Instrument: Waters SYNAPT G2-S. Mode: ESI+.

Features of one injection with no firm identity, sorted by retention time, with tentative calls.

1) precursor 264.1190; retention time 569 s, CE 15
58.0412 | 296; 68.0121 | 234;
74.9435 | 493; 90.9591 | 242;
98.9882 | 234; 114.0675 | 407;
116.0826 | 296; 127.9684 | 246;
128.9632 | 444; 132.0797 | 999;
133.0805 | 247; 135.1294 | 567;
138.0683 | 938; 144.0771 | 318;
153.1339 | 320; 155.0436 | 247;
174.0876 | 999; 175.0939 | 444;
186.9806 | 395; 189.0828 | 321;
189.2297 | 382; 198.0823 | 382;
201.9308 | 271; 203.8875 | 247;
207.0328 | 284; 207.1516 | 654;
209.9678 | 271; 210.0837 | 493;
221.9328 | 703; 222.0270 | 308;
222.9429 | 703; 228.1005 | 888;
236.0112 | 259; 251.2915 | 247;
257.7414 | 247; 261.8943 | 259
Fragments with one fitting formula: 68.0121 C3H2NO+.

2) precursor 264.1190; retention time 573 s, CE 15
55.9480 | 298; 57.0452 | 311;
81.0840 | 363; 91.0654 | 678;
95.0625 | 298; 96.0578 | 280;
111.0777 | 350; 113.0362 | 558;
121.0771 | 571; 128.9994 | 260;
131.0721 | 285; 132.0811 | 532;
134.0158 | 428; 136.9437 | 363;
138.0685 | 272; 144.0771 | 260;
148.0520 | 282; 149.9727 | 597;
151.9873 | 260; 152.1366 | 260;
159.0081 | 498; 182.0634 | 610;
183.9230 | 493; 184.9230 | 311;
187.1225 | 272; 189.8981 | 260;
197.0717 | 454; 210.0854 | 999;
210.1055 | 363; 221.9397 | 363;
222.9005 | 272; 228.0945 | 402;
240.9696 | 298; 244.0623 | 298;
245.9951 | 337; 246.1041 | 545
Fragments with one fitting formula: 57.0452 C2H5N2+.

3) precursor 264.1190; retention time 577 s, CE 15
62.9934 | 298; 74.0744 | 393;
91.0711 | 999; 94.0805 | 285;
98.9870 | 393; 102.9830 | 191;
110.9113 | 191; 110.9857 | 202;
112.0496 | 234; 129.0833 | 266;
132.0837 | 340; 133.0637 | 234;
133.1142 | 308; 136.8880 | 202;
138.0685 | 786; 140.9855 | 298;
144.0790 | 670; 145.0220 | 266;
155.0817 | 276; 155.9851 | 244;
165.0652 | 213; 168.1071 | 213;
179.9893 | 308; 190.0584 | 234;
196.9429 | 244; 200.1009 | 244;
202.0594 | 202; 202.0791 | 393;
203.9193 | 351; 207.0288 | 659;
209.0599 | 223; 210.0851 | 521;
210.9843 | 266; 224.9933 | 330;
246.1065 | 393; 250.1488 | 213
Tentative composition C14H18NO4+. This spectrum alone may not be enough to confirm it. Some main peaks are unassigned, so the spectrum may be mixed.

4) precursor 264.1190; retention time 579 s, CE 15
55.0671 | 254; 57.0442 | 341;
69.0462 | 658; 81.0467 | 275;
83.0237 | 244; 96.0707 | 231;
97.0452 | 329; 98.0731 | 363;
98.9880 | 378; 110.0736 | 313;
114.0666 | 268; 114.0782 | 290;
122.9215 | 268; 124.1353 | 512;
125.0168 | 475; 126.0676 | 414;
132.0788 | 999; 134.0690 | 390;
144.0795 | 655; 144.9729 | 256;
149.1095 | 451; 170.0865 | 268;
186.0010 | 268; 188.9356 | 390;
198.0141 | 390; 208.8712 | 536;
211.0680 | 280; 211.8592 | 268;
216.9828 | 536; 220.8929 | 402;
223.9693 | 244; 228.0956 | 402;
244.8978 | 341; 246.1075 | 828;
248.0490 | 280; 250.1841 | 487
Losses from the precursor: C5H8O4 to 132.0788. Fragments with one fitting formula: 83.0237 C3H3N2O+, 57.0442 C2H5N2+.

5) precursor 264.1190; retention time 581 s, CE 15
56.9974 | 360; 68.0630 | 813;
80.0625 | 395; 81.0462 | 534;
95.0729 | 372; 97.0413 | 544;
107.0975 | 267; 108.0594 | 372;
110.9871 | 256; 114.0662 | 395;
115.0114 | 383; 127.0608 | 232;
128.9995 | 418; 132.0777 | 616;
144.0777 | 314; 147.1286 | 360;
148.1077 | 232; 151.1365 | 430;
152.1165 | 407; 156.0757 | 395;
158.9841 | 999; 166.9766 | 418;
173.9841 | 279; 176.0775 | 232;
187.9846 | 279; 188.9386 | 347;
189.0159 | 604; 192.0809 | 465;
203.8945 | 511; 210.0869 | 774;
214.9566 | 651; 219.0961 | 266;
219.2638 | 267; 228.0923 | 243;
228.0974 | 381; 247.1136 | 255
Losses from the precursor: C5H8O4 to 132.0777. Fragments with one fitting formula: 156.0757 C6H10N3O2+, 56.9974 C2HO2+.

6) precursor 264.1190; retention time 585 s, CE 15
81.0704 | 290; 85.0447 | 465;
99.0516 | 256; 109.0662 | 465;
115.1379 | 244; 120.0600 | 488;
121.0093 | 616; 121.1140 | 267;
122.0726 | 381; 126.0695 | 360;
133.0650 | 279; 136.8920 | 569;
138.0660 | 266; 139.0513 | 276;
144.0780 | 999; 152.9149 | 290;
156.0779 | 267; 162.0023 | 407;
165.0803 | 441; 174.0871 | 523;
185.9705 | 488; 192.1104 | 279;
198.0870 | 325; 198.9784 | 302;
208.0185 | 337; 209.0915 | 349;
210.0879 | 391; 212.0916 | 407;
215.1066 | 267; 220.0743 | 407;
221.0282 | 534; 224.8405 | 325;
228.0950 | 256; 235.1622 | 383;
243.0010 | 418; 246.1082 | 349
Losses from the precursor: 3 H2O to 210.0879. Fragments with one fitting formula: 81.0704 C6H9+.

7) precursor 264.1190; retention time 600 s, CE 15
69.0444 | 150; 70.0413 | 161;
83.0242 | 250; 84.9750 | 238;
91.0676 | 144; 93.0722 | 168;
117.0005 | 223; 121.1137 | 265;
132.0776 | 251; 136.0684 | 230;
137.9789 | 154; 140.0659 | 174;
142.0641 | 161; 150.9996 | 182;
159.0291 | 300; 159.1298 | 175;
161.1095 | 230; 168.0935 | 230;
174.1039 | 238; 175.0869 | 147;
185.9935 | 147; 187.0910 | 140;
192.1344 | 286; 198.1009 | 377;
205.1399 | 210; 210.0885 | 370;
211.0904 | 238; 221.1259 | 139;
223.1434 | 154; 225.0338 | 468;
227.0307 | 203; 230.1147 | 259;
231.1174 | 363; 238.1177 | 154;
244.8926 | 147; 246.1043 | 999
Losses from the precursor: 3 H2O to 210.0885, C5H8O4 to 132.0776. Fragments with one fitting formula: 83.0242 C3H3N2O+, 69.0444 C3H5N2+.

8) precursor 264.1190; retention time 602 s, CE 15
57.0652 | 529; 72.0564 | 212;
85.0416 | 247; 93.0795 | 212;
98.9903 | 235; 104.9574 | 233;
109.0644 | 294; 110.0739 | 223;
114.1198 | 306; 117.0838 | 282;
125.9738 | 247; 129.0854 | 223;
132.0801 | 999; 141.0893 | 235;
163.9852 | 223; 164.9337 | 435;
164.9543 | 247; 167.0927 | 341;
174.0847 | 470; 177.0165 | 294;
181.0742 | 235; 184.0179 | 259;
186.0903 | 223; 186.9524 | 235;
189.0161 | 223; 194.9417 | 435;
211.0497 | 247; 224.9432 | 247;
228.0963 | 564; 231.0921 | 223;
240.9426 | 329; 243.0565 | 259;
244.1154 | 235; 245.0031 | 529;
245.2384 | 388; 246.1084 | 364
Losses from the precursor: H2O to 246.1084.

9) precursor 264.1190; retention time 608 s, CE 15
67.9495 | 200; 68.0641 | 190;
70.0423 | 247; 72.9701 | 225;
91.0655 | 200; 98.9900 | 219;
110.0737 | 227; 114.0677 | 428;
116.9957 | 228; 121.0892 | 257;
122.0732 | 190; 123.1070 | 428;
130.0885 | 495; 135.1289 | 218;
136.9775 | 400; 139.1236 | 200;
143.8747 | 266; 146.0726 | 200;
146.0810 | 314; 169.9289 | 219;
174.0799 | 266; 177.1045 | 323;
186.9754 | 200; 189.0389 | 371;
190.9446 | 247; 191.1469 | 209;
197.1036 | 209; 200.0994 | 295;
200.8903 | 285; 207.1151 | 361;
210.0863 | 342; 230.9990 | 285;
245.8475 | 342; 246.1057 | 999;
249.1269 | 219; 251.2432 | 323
Fragments with one fitting formula: 146.0810 C6H12NO3+, 139.1236 C8H15N2+.

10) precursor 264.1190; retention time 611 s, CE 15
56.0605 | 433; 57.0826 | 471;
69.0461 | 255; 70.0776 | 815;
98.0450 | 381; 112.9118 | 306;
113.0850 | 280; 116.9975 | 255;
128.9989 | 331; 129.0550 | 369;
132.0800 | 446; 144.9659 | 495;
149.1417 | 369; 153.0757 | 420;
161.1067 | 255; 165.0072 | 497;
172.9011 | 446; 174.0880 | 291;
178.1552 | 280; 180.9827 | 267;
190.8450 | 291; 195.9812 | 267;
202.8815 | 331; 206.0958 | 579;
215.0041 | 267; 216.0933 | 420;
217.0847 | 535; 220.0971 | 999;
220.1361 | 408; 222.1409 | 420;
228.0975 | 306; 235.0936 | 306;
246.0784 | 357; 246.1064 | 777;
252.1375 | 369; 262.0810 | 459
Fragments with one fitting formula: 129.0550 C6H9O3+.

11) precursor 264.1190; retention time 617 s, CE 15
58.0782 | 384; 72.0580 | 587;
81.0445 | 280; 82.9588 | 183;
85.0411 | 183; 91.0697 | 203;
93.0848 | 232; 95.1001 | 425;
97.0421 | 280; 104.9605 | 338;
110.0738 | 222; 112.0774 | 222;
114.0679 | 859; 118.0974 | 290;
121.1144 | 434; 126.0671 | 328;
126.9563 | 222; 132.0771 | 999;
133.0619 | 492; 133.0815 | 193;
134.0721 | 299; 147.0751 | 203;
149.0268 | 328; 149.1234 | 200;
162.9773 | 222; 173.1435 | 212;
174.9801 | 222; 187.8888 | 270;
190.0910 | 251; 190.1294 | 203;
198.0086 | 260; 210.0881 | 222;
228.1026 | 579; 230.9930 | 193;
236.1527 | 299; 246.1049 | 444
Losses from the precursor: 3 H2O to 210.0881, C5H8O4 to 132.0771. Fragments with one fitting formula: 147.0751 C5H11N2O3+, 118.0974 C4H12N3O+, 81.0445 C4H5N2+.

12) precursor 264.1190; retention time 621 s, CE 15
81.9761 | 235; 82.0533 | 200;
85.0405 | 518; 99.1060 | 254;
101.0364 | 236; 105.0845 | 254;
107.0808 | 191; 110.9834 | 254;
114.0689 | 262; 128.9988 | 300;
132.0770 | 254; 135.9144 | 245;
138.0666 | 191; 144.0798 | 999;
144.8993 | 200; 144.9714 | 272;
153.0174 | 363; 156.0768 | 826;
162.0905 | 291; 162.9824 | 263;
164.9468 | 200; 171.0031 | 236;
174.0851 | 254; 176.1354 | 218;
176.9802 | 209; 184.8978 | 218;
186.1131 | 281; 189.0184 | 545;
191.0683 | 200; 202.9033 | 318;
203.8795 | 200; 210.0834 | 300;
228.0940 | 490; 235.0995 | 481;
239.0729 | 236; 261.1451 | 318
Losses from the precursor: C5H8O4 to 132.0770. Fragments with one fitting formula: 107.0808 C3H11N2O2+.

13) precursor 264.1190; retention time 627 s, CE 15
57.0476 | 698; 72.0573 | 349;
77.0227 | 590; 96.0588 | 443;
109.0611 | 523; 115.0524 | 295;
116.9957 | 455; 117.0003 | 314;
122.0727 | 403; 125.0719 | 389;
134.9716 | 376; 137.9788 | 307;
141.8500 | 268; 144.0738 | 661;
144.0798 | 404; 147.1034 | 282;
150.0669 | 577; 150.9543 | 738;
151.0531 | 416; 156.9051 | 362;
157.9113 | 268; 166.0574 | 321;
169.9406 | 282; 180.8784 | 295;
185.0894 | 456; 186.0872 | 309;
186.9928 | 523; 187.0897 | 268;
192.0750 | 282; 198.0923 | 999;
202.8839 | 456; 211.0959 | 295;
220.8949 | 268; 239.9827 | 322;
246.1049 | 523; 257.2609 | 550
Fragments with one fitting formula: 77.0227 C2H5O3+.

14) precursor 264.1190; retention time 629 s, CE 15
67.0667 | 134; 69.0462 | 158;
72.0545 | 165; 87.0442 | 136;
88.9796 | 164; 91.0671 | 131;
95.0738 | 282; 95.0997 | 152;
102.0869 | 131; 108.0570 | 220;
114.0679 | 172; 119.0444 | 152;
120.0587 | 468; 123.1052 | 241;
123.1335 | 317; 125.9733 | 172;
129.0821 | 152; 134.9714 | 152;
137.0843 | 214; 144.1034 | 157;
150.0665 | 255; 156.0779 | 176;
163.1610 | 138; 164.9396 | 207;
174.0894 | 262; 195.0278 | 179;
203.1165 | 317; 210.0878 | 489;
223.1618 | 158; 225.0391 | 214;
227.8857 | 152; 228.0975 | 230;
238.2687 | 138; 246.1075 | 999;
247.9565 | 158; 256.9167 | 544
Tentative composition C12H19NNaO4+.

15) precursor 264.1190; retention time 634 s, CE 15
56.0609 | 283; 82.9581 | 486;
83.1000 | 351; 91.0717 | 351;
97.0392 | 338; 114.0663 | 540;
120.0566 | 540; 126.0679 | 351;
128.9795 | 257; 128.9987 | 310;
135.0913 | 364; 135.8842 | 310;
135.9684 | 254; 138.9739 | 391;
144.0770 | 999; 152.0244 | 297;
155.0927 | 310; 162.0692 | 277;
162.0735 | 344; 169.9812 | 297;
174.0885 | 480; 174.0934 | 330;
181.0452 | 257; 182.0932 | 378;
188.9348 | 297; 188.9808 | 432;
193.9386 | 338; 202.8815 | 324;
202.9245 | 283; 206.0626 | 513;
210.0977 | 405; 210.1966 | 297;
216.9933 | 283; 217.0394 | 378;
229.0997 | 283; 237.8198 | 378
Fragments with one fitting formula: 97.0392 C4H5N2O+.

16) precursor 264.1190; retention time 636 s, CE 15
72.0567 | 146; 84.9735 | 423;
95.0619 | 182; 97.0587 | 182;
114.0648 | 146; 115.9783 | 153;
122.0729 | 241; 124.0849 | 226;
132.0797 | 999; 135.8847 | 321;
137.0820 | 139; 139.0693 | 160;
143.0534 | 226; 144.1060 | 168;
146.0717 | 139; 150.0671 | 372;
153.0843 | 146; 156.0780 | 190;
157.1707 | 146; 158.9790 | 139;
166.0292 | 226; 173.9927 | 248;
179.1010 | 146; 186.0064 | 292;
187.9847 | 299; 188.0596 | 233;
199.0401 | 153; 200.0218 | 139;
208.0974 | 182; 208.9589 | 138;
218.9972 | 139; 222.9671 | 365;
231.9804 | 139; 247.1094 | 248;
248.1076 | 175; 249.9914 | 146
Fragments with one fitting formula: 114.0648 C4H8N3O+.
